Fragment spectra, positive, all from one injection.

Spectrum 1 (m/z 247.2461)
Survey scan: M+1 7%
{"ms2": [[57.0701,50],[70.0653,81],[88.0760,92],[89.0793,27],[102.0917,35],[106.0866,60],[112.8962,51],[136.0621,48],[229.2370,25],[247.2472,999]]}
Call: Tentative composition C14H32NO2+. The selected precursor is its M+1 isotope peak. It comes off at 1.9 min. CE 35.

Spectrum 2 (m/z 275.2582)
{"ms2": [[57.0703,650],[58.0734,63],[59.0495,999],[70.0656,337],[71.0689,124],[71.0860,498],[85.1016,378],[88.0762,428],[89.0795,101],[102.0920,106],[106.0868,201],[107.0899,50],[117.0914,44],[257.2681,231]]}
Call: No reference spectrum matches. Formula: undetermined. The spectrum may be mixed. It comes off at 1.9 min. CE 35.

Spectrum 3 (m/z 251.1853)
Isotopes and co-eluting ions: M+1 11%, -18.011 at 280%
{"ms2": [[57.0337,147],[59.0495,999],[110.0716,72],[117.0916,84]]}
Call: [M+H]+ of C12H26O5; a weak lead is Tetrapropylene glycol, CC(O)COC(C)COC(C)COC(C)CO or something close to it. Likely class: Organooxygen compounds. It comes off at 1.9 min. CE 35.
Chance of each structure for C12H26O5 [M+H]+: Tetrapropylene glycol, CC(O)COC(C)COC(C)COC(C)CO: 38%; CC(O)COCC(C)OC(C)COCC(C)O: 7%; 1-[2-[2-(2-hydroxypropoxy)propoxy]propoxy]propan-2-ol, CC(O)COCC(C)OCC(C)OCC(C)O: 6%; 3-[3-[3-(3-hydroxypropoxy)propoxy]propoxy]propan-1-ol, OCCCOCCCOCCCOCCCO: 4%; none of these: 45%
Peak formulas, by exact mass: 57.0337 C3H5O+ loss of C9H22O4; 59.0495 C3H7O+ loss of C9H20O4; 117.0916 C6H13O2+ loss of C6H14O3

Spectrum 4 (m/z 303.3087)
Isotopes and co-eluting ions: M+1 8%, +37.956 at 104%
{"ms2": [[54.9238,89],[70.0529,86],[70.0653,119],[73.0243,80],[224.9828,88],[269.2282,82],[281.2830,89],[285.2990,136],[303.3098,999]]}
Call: Ion formula C18H40NO2+; adduct and structure open. The selected precursor is its M+1 isotope peak. It comes off at 1.9 min. CE 35.

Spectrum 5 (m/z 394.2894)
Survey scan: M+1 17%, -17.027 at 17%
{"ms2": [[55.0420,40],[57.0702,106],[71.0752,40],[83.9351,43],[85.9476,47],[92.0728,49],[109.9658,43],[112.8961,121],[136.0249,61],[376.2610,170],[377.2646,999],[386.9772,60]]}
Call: Tentative composition C21H37N4O3+. The selected precursor is its M+1 isotope peak. It comes off at 1.9 min. CE 35.

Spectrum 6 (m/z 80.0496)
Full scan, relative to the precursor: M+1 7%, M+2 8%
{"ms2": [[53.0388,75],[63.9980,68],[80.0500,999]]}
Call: Tentative composition C5H6N+. May be an in-source fragment. It comes off at 1.9 min. CE 35.
Peak formulas, by exact mass: 53.0388 C4H5+ loss of HCN; 80.0500 C5H6N+ precursor

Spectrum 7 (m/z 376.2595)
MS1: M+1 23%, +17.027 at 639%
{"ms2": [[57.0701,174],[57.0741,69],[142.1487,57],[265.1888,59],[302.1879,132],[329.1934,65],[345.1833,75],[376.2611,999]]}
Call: Ion formula C21H34N3O3+; adduct and structure open. A better scan would help confirm this. It comes off at 1.9 min. CE 35.

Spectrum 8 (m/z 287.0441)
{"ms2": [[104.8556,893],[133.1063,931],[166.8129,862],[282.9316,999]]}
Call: Reads as inorganic or metal-containing ion. It comes off at 1.9 min. CE 35.

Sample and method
Species: Vibrio cholerae
Acquired on: Thermo Fusion Orbitrap
Material: bacterial cells
Method: hilic pos
Strain: N16961 background
Sample: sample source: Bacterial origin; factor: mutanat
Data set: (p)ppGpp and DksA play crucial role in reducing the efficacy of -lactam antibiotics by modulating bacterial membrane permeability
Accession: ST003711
